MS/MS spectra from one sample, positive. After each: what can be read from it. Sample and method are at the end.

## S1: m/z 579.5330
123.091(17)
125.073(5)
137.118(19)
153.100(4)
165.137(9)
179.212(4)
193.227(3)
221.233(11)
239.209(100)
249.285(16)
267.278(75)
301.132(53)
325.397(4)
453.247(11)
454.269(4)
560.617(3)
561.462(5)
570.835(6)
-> Composition C37H71O4+; not identified further. A better scan would help confirm this. Retention 24.1 min.

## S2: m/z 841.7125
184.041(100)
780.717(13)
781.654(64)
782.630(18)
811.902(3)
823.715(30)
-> Ion formula probably C49H98N2O6P+. A better scan would help confirm this. Retention 24.0 min.

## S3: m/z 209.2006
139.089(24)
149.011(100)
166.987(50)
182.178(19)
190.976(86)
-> Composition C13H25N2+; not identified further. A better scan would help confirm this. Much of the strong signal is not assigned to this ion. Retention 24.6 min.

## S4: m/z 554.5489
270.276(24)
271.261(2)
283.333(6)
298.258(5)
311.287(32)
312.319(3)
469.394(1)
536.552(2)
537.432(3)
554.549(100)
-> Ion formula probably C35H72NO3+. A better scan would help confirm this. Retention 24.2 min.

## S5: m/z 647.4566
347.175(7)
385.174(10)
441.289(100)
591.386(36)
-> Composition C42H64O3P+; not identified further. A better scan would help confirm this. Retention 24.6 min.

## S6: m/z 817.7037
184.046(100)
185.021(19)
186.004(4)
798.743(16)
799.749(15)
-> Ion formula probably C47H96N2O6P+. What was isolated is the M+2 isotope of that ion. Retention 24.0 min.

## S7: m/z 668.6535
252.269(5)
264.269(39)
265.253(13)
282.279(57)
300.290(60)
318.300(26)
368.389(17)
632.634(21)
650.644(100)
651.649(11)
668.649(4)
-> Likely the lipid Cer 42:0;O3 (C42H85NO4, [M+H]+). Confidence 0.72. Retention 24.7 min.
Fragment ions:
252.269 C17H34N+
264.269 C18H34N+
265.253 C18H33O+
282.279 C18H36NO+
300.290 C18H38NO2+
318.300 C18H40NO3+
368.389 C24H50NO+
632.634 C42H82NO2+ (2 H2O lost)
650.644 C42H84NO3+ (H2O lost)
668.649 C42H86NO4+ precursor

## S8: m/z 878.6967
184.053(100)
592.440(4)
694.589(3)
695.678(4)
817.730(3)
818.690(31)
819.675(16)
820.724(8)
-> Likely formula C52H96NO7P ([M+H]+, ion C52H97NO7P+). A better scan would help confirm this. Confidence 0.75. Retention 23.8 min.
Fragment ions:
818.690 C51H95O5P+•

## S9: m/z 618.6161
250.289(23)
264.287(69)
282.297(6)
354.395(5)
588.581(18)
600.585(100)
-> Composition C41H80NO2+; not identified further. A better scan would help confirm this. Retention 24.7 min.

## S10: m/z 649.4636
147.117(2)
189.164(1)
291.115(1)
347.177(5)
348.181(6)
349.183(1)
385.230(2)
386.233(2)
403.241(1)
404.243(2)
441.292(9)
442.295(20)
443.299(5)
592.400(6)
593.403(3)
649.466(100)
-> Ion formula probably C42H64O3P+. What was isolated is the M+2 isotope of that ion. Retention 24.5 min.

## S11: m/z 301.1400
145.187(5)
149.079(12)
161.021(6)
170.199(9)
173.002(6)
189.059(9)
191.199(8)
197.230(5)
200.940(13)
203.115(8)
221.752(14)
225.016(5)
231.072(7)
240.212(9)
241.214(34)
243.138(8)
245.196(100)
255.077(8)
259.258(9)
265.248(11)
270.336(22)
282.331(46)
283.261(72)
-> Ion formula probably C16H22NaO4+. A better scan would help confirm this. Retention 24.6 min.

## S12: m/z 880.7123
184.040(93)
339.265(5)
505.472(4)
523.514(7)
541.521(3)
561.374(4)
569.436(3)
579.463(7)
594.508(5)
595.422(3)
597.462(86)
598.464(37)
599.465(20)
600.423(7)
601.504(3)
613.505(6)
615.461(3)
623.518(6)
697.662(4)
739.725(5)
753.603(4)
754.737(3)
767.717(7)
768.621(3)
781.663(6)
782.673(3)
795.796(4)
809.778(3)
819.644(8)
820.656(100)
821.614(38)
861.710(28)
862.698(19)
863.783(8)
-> Ion formula probably C52H99NO7P+. A better scan would help confirm this. Retention 24.7 min.

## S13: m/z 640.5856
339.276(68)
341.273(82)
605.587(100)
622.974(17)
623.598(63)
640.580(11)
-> Composition C39H78NO5+; not identified further. A better scan would help confirm this. Much of the strong signal is not assigned to this ion. Retention 24.1 min.

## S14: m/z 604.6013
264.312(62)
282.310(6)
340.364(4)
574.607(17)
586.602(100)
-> Composition C40H78NO2+; not identified further. A better scan would help confirm this. Much of the strong signal is not assigned to this ion. Retention 24.3 min.

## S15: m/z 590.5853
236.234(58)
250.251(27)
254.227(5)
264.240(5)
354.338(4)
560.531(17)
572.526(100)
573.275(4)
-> Ion formula probably C39H76NO2+. Much of the strong signal is not assigned to this ion. Retention 23.9 min.

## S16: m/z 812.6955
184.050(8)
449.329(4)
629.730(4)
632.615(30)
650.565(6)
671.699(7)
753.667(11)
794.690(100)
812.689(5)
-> Ion formula probably C48H94NO8+. A better scan would help confirm this. Retention 24.3 min.

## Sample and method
Species: Homo sapiens
Method: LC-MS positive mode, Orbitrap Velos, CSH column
Extract: modified Folch chloroform/methanol
Material: plasma
Title: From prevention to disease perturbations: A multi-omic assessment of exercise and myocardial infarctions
